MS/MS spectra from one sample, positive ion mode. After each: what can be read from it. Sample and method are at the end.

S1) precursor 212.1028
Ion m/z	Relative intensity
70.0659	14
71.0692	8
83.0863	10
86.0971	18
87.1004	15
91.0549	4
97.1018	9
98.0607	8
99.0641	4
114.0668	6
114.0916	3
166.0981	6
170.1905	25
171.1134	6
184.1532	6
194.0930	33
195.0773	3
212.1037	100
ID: Main product ions: 194.0930 C9H12N3O2+, 86.0971 C5H12N+, 83.0863 C6H11+, 70.0659 C4H8N+. Best ion formula, uncertain: C9H14N3O3+. Confidence 0.81. RT = 11.0 min

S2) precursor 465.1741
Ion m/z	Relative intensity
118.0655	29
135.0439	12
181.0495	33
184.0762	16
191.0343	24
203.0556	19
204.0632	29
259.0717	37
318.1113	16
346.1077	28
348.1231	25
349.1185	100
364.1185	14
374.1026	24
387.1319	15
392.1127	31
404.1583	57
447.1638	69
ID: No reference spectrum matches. Candidate ion formulas, none certain: C22H26N4NaO6+ 0.56. If right, neutral C22H26N4O6, [M+Na]+. Losses from the precursor: H2O to 447.1638. Low-mass fragments fit 118.0655 C8H8N+. RT = 11.0 min

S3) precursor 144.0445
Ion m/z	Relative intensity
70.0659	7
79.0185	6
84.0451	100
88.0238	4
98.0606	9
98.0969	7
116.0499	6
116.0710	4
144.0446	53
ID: Best ion formula, uncertain: C9H6NO+. RT = 11.1 min

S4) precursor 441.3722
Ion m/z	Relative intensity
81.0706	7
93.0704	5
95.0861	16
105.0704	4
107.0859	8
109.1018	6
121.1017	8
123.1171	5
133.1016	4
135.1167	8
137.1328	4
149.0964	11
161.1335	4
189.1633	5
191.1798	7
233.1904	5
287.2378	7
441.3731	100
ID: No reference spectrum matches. No formula scored well. Low-mass fragments fit 149.0964 C10H13O+, 135.1167 C10H15+, 121.1017 C9H13+, 107.0859 C8H11+, 95.0861 C7H11+. RT = 11.1 min

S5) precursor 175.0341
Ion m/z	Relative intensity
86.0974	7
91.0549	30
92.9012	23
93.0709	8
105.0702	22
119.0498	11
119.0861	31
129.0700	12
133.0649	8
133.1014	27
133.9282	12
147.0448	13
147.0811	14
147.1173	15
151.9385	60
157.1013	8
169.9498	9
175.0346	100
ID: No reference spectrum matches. No formula scored well. RT = 11.2 min

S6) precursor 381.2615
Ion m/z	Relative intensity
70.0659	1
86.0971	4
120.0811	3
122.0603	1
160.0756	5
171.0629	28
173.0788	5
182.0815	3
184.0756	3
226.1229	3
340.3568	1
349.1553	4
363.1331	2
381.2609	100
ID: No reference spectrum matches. No formula scored well. Low-mass fragments fit 120.0811 C8H10N+, 86.0971 C5H12N+. RT = 11.3 min

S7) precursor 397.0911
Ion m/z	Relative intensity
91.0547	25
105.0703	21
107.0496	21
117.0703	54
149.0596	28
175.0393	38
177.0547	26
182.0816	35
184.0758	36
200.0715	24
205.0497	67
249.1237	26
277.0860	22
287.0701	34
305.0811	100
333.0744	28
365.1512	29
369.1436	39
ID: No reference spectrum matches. Candidate ion formulas, none certain: C13H21N2O10S+ 0.70. If right, neutral C13H20N2O10S, [M+H]+. Low-mass fragments fit 117.0703 C9H9+, 107.0496 C7H7O+, 105.0703 C8H9+, 91.0547 C7H7+. RT = 11.3 min

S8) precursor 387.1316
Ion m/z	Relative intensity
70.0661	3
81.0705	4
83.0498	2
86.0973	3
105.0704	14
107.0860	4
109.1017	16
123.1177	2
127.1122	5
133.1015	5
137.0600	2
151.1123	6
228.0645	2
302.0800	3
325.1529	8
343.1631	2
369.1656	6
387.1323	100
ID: Likely formula C21H20N2O4 ([M+Na]+, ion C21H20N2NaO4+). This ion alone may not settle the call. Confidence 0.84. RT = 11.4 min

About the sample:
Instrument: Q Exactive
Run type: blank
Data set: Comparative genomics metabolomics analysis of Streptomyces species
Tags: Clavulanic acid, Streptomyces, Microbial metabolomics
MassIVE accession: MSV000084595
